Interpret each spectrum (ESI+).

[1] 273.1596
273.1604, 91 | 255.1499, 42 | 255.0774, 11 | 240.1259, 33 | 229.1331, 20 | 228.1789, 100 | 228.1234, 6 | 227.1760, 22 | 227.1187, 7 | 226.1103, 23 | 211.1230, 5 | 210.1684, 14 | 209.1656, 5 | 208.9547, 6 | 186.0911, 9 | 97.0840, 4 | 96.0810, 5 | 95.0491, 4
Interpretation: Composition C16H21N2O2+; not identified further. A better scan would help confirm this. RT 2.5 min.

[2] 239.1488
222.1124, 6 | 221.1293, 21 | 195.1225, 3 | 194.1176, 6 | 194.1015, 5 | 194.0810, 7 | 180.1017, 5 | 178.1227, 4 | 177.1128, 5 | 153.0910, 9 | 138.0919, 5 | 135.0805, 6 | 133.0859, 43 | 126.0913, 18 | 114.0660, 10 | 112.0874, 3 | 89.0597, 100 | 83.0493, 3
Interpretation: Low-mass fragments fit 133.0859 C6H13O3+, 126.0913 C7H12NO+, 114.0660 C4H8N3O+, 89.0597 C4H9O2+. Possible markers: 133.0859 (polyethylene glycol unit), 89.0597 (polyethylene glycol unit). RT 2.5 min.

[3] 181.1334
181.1335, 85 "C10H17N2O+ precursor" | 164.0705, 3 | 163.1230, 100 "C10H15N2+" | 163.0866, 3 | 148.0995, 4 | 140.0697, 2 | 139.9814, 5 | 139.0861, 5 "C7H11N2O+" | 136.0758, 3 | 135.0802, 3 | 129.9787, 3 | 117.0054, 2 | 116.0019, 4 | 111.9683, 4 | 97.9913, 4
Interpretation: C10H17N2O+; most likely C10H16N2O as [M+H]+. No structure assigned. RT 2.5 min.

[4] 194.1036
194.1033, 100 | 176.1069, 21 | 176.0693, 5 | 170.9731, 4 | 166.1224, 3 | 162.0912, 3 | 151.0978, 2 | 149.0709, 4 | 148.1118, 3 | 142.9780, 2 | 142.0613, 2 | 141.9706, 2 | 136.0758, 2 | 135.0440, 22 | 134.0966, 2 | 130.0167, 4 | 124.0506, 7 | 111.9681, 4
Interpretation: Composition C8H12N5O+; not identified further. A better scan would help confirm this. RT 2.5 min.

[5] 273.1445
255.1508, 4 | 228.1787, 3 | 211.1078, 16 "C10H15N2O3+" | 208.9547, 2 | 199.1080, 6 "C9H15N2O3+" | 193.0972, 70 "C10H13N2O2+" | 181.0974, 12 "C9H13N2O2+" | 179.0816, 61 "C9H11N2O2+" | 169.0972, 100 "C8H13N2O2+" | 151.0868, 14 "C8H11N2O+" | 137.0710, 15 "C7H9N2O+"
Interpretation: C12H21N2O5+; most likely C12H20N2O5 as [M+H]+. No structure assigned. RT 2.6 min.

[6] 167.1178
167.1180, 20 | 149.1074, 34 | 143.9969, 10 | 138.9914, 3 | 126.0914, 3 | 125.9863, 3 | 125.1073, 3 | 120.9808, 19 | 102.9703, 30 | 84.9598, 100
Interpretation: Composition C9H15N2O+; not identified further. A better scan would help confirm this. Some main peaks are unassigned, so the spectrum may be mixed. RT 2.7 min.

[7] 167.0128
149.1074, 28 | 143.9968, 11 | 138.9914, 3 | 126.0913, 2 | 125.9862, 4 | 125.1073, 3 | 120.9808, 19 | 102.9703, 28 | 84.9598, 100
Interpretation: Reads as inorganic or metal-containing ion. RT 2.7 min.

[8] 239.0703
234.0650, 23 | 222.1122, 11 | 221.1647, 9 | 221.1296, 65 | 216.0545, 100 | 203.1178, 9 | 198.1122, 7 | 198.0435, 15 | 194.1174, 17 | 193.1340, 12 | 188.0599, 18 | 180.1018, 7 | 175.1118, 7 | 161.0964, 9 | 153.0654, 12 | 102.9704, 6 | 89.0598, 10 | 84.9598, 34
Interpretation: Low-mass fragments fit 89.0598 C4H9O2+. RT 2.7 min.

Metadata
Source given for the study: environmental samples
Instrument: Q Exactive
Preparation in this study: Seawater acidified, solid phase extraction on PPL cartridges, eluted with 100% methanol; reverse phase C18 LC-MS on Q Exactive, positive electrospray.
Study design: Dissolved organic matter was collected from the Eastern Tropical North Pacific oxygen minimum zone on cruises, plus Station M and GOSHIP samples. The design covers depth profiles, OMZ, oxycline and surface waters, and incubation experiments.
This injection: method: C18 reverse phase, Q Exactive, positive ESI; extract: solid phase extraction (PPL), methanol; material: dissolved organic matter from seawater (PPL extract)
Data set: Lab ETNP 2017 and 2018
Repository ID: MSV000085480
